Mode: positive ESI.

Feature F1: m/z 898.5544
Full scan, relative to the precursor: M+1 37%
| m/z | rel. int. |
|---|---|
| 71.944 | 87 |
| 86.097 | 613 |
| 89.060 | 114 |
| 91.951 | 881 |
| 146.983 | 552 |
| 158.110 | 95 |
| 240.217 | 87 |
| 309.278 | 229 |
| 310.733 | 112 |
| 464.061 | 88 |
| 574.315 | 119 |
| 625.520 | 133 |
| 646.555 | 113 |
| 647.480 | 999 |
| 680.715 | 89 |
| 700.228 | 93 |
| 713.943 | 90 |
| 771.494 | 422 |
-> Small ions: 89.060 C4H9O2+, 86.097 C5H12N+. Commonly read as 86.097 (leucine or isoleucine immonium), though other structures fit. RT 9.9 min. CE 27.5.

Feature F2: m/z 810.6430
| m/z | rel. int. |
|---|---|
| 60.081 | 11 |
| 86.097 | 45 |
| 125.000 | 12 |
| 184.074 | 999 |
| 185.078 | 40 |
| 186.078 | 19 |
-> Ion formula probably C47H89NO7P+. The spectrum may be mixed. RT 10.0 min. CE 27.5.

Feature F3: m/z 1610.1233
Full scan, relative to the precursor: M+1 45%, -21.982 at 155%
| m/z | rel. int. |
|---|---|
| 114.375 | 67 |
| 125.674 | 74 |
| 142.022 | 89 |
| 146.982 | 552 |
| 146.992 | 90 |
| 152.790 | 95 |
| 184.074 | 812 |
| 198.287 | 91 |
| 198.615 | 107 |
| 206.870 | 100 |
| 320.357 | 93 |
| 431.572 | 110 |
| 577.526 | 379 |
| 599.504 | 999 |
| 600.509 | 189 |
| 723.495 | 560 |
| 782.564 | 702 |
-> Ion formula probably C90H160N2NaO16P2+. This ion alone may not settle the call. Much of the strong signal is not assigned to this ion. RT 10.6 min. CE 27.5.

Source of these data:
Species: Mus musculus
Mass spectrometer: Thermo Q Exactive Orbitrap
Medium: high-fat diet
Material: blood plasma
Treatment: dimethyl fumarate
This injection: diet: HFD; chromatography: Reversed phase; Thermo Acclaim C30 (150 x 2.1mm,3um); sample source: Plasma
Study: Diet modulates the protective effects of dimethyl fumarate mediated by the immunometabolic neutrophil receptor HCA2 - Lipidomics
